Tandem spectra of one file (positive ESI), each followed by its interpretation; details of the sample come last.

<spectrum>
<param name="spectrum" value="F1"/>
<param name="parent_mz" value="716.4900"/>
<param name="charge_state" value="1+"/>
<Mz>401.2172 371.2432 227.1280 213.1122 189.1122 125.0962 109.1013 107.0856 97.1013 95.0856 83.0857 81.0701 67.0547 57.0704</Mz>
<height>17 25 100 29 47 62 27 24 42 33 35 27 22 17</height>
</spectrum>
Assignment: Likely formula C38H66O11 ([M+NH4]+, ion C38H70NO11+). Retention 5.5 min.

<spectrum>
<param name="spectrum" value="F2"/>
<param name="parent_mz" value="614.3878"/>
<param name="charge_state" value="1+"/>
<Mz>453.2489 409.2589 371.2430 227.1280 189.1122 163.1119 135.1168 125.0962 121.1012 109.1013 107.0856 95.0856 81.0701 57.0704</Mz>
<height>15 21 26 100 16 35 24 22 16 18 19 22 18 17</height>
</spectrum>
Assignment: Ion formula probably C30H57NNaO10+. Another ion of the same compound would help confirm this. Retention 5.4 min.

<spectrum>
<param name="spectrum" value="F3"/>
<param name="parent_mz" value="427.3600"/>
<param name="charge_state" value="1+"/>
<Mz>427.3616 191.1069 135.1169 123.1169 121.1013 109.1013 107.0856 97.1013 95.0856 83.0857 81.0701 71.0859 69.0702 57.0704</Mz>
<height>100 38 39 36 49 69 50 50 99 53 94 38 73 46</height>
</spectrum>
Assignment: Small ions: 109.1013 C8H13+, 95.0856 C7H11+, 83.0857 C6H11+, 81.0701 C6H9+, 69.0702 C5H9+. Tentative formulas, best first: C26H51O2S+ (100% of fragment height). Retention 5.4 min.

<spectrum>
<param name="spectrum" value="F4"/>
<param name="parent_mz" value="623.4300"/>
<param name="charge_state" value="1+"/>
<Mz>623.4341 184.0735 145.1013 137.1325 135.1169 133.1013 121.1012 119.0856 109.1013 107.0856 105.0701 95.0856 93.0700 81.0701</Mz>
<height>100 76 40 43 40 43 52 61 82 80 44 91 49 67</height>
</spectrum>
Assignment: Small ions: 119.0856 C9H11+, 109.1013 C8H13+, 107.0856 C8H11+, 95.0856 C7H11+, 81.0701 C6H9+. Tentative formulas, best first: C39H59O6+ (100% of fragment height). Top candidate: [M+H]+ of C39H58O6. Retention 5.4 min.

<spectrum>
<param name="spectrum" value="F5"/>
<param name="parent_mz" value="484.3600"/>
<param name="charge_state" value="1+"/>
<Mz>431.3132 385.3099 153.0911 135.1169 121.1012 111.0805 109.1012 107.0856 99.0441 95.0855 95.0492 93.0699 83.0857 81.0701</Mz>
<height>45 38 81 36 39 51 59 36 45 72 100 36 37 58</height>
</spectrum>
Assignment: Ion formula probably C27H50NO6+. Another ion of the same compound would help confirm this. Retention 5.5 min.

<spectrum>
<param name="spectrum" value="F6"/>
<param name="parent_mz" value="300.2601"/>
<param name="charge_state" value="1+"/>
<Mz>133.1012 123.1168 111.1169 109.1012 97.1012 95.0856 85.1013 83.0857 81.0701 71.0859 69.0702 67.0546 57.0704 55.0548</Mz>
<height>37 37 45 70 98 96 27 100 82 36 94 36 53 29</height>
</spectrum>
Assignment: Small ions: 97.1012 C7H13+, 95.0856 C7H11+, 83.0857 C6H11+, 81.0701 C6H9+, 69.0702 C5H9+. Retention 5.4 min.

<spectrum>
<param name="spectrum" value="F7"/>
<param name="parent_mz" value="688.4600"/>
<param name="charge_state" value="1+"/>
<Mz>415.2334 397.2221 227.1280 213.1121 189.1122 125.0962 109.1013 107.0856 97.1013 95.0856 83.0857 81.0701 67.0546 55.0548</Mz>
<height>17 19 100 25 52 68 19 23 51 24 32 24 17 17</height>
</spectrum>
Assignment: Small ions: 107.0856 C8H11+, 97.1013 C7H13+, 95.0856 C7H11+, 83.0857 C6H11+, 81.0701 C6H9+. Tentative formulas, best first: C36H66NO11+ (100% of fragment height). Retention 5.5 min.

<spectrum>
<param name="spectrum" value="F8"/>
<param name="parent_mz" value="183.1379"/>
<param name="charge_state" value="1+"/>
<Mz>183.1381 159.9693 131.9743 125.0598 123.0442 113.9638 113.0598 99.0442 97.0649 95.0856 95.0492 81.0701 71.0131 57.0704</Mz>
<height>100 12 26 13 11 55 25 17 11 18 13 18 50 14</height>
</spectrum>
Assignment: Likely formula C11H18O2 ([M+H]+, ion C11H19O2+). Retention 5.4 min.

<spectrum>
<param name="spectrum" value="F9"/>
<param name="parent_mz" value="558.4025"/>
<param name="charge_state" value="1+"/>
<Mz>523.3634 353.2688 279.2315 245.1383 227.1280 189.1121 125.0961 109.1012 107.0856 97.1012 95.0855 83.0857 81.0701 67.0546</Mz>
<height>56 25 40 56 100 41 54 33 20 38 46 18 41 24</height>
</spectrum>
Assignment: Ion formula probably C30H56NO8+. Retention 5.4 min.

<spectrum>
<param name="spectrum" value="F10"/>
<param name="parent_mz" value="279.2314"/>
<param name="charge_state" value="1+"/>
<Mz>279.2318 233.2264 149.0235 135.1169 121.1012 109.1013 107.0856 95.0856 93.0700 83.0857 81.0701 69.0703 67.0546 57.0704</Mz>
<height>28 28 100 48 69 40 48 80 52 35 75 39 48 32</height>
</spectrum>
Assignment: Mass differences fit CH2O2 to 233.2264. Ion formula C18H31O2+; adduct and structure open. Likely class: Fatty Acyls. May be an in-source fragment. Retention 5.4 min.

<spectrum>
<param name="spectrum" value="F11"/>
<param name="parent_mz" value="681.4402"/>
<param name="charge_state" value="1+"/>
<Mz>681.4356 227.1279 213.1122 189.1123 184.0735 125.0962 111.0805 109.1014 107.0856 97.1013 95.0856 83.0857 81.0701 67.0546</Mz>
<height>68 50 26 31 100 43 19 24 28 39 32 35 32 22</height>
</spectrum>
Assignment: Small ions: 107.0856 C8H11+, 97.1013 C7H13+, 95.0856 C7H11+, 83.0857 C6H11+, 81.0701 C6H9+. Retention 5.5 min.

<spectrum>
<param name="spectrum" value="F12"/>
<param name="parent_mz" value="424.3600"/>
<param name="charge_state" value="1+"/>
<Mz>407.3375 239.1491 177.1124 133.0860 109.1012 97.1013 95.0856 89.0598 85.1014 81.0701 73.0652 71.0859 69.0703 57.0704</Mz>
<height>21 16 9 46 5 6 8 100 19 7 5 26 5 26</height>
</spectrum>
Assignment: Tentatively Laureth-5, CCCCCCCCCCCCOCCOCCOCCOCCOCCO or a related isomer (C22H46O6, [M+NH4]+). Likely class: Organooxygen compounds. Retention 5.5 min.
Possible structures for C22H46O6 [M+NH4]+ (probability): 0.68 Laureth-5, CCCCCCCCCCCCOCCOCCOCCOCCOCCO; 0.07 CCCCCC(C)CCCCCOCCOCCOCCOCCOCCO; 0.06 CCCCCCCCC(C)CCOCCOCCOCCOCCOCCO; 0.03 CCCCCCC(C)CCCCOCCOCCOCCOCCOCCO; 0.16 not listed

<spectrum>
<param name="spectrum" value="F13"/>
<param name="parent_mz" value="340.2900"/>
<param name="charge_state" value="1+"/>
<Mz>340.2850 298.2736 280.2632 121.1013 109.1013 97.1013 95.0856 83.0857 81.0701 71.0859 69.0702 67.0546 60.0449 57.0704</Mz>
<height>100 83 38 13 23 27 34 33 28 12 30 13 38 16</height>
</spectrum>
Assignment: Small ions: 95.0856 C7H11+, 83.0857 C6H11+, 81.0701 C6H9+, 69.0702 C5H9+, 60.0449 C2H6NO+. Retention 5.5 min.

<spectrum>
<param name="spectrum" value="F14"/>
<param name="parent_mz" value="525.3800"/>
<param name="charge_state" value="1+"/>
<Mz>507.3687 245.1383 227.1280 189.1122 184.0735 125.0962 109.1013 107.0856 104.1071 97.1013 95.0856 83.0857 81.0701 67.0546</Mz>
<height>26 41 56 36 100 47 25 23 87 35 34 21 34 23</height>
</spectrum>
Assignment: Mass differences fit H2O to 507.3687. Small ions: 109.1013 C8H13+, 104.1071 C5H14NO+, 97.1013 C7H13+, 95.0856 C7H11+, 81.0701 C6H9+. Retention 5.4 min.

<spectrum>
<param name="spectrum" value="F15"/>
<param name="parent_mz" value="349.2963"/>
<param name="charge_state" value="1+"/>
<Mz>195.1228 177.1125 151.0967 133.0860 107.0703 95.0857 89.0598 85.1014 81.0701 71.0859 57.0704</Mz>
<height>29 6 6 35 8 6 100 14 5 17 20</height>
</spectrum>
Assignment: Tentatively 2-[2-[2-(2-undecoxyethoxy)ethoxy]ethoxy]ethanol, CCCCCCCCCCCOCCOCCOCCOCCO or a related isomer (C19H40O5, [M+H]+). Likely class: Organooxygen compounds. Retention 5.3 min.
Possible structures for C19H40O5 [M+H]+ (probability): 0.53 2-[2-[2-(2-undecoxyethoxy)ethoxy]ethoxy]ethanol, CCCCCCCCCCCOCCOCCOCCOCCO; 0.05 2-[2-[2-[2-(3-methyldecoxy)ethoxy]ethoxy]ethoxy]ethanol, CCCCCCCC(C)CCOCCOCCOCCOCCO; 0.42 not listed

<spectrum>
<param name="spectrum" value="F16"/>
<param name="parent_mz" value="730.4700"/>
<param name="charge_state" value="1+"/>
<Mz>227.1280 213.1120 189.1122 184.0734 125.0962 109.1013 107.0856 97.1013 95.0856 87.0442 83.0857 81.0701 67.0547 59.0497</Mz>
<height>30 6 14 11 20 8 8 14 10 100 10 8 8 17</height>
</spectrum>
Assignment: Small ions: 97.1013 C7H13+, 95.0856 C7H11+, 87.0442 C4H7O2+, 83.0857 C6H11+, 59.0497 C3H7O+. Tentative formulas, best first: C45H64NO7+ (100% of fragment height). Retention 5.4 min.

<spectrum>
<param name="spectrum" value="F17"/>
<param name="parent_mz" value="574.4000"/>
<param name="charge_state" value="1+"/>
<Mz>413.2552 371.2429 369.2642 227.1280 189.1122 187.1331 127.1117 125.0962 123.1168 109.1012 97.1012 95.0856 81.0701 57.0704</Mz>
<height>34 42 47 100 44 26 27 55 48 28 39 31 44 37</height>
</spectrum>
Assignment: Small ions: 123.1168 C9H15+, 97.1012 C7H13+, 95.0856 C7H11+, 81.0701 C6H9+, 57.0704 C4H9+. Tentative formulas, best first: C32H58NNaO4P+ (100% of fragment height). Retention 5.5 min.

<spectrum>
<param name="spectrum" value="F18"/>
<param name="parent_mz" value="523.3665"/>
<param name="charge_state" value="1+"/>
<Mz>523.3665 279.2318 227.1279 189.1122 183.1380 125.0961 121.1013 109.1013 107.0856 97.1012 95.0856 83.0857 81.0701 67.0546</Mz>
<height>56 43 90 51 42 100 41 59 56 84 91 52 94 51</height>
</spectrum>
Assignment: Small ions: 109.1013 C8H13+, 107.0856 C8H11+, 97.1012 C7H13+, 95.0856 C7H11+, 81.0701 C6H9+. Tentative formulas, best first: C27H55O7S+ (100% of fragment height). Retention 5.5 min.

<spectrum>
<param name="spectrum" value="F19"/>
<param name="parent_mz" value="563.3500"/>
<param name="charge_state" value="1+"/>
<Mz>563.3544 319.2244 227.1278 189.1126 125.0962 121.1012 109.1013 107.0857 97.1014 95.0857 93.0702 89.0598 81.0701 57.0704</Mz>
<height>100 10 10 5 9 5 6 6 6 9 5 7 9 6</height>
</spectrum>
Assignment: Small ions: 107.0857 C8H11+, 95.0857 C7H11+, 89.0598 C4H9O2+, 81.0701 C6H9+, 57.0704 C4H9+. Retention 5.5 min.

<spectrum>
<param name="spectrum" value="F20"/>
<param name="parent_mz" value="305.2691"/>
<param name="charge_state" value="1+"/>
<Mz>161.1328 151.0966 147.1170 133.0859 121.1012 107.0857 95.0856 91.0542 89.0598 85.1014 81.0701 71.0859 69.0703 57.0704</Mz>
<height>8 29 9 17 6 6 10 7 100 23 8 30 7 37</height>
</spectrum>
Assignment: Tentatively 2-[2-(2-undecoxyethoxy)ethoxy]ethanol, CCCCCCCCCCCOCCOCCOCCO or a related isomer (C17H36O4, [M+H]+). Likely class: Organooxygen compounds. Retention 5.4 min.
Possible structures for C17H36O4 [M+H]+ (probability): 0.62 2-[2-(2-undecoxyethoxy)ethoxy]ethanol, CCCCCCCCCCCOCCOCCOCCO; 0.38 not listed

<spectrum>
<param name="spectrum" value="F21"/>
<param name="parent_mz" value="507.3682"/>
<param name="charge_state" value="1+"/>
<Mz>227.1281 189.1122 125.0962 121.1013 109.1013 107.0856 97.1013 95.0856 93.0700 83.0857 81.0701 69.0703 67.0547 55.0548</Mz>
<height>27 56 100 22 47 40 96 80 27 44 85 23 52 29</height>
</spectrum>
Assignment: Ion formula probably C30H51O6+. Retention 5.4 min.

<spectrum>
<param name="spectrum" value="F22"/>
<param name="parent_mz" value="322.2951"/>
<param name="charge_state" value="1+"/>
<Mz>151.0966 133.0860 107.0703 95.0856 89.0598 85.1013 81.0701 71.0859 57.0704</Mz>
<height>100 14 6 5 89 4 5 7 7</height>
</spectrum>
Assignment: Tentatively 2-[2-(2-undecoxyethoxy)ethoxy]ethanol, CCCCCCCCCCCOCCOCCOCCO or a related isomer (C17H36O4, [M+NH4]+). Likely class: Organooxygen compounds. Retention 5.3 min.
Possible structures for C17H36O4 [M+NH4]+ (probability): 0.70 2-[2-(2-undecoxyethoxy)ethoxy]ethanol, CCCCCCCCCCCOCCOCCOCCO; 0.30 not listed

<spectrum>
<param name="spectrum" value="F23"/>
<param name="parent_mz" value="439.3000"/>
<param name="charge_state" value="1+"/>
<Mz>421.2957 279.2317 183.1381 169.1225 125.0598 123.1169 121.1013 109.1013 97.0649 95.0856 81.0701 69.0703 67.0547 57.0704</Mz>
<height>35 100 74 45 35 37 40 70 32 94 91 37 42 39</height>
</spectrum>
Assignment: Small ions: 109.1013 C8H13+, 95.0856 C7H11+, 81.0701 C6H9+, 67.0547 C5H7+, 57.0704 C4H9+. Tentative formulas, best first: C20H43N2O8+ (96% of fragment height). Retention 5.4 min.

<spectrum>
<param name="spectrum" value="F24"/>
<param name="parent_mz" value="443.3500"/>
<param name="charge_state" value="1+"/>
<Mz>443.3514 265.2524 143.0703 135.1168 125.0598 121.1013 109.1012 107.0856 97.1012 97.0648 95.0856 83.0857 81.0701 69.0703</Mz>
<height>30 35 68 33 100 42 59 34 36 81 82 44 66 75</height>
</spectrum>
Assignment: Ion formula probably C29H47O3+. This scan alone may not settle the call. Retention 5.4 min.

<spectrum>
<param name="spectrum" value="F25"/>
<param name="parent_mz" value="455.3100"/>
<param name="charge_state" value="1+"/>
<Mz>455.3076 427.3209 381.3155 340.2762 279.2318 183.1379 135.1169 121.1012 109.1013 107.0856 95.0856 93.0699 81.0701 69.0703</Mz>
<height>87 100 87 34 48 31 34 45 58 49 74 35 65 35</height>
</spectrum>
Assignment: Small ions: 109.1013 C8H13+, 107.0856 C8H11+, 95.0856 C7H11+, 93.0699 C7H9+, 81.0701 C6H9+. Retention 5.4 min.

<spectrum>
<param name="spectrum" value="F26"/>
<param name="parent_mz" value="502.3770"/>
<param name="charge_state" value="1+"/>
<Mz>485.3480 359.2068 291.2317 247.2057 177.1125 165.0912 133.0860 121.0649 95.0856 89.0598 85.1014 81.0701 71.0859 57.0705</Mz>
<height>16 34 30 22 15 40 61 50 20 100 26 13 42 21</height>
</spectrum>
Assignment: Tentatively CCCCCCCCCc1ccc(OCCOCCOCCOCCOCCOCCO)cc1 or a related isomer (C27H48O7, [M+NH4]+). Retention 5.4 min.
Possible structures for C27H48O7 [M+NH4]+ (probability): 0.19 CCCCCCCCCc1ccc(OCCOCCOCCOCCOCCOCCO)cc1; 0.06 CCCCCCC(C)(C)c1ccc(OCCOCCOCCOCCOCCOCCO)cc1; 0.03 CCCCCCCCCc1ccccc1OCCOCCOCCOCCOCCOCCO; 0.72 not listed

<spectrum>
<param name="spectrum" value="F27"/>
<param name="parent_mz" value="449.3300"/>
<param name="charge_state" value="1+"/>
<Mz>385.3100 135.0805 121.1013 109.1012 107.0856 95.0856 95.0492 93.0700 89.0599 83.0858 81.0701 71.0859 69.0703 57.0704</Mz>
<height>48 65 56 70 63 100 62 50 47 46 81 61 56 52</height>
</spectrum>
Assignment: Small ions: 109.1012 C8H13+, 107.0856 C8H11+, 95.0856 C7H11+, 81.0701 C6H9+, 71.0859 C5H11+. Tentative formulas, best first: C24H49O5S+ (95% of fragment height). Retention 5.5 min.

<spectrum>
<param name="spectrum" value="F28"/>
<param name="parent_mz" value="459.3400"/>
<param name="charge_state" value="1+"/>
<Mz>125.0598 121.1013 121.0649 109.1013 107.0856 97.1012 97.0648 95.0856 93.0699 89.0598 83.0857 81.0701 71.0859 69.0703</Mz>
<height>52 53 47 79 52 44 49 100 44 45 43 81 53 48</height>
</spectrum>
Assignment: Small ions: 109.1013 C8H13+, 107.0856 C8H11+, 95.0856 C7H11+, 81.0701 C6H9+, 71.0859 C5H11+. Retention 5.4 min.

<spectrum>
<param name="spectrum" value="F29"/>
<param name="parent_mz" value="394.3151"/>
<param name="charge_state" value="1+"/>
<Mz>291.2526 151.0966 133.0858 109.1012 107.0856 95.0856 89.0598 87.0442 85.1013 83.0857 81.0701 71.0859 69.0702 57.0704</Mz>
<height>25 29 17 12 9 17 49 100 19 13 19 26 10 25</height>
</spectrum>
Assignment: Ion formula probably C20H44NO6+. Retention 5.5 min.
Possible structures for C20H40O6 [M+NH4]+ (probability): 0.27 methyl 3-[2-[2-(2-decoxyethoxy)ethoxy]ethoxy]propanoate, CCCCCCCCCCOCCOCCOCCOCCC(=O)OC; 0.03 4-[2-[2-(2-decoxyethoxy)ethoxy]ethoxy]butanoic acid, CCCCCCCCCCOCCOCCOCCOCCCC(=O)O; 0.70 not listed

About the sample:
Organism or sample type: Homo sapiens
Instrument: Q Exactive
Clinical group: healthy
Method: C18 positive ESI, Q Exactive
Extract: ethanol-water (9:1)
Material: oral cavity
Title: Amerindians UrbanizationGradient
Keywords: feces, urine, skin, urban
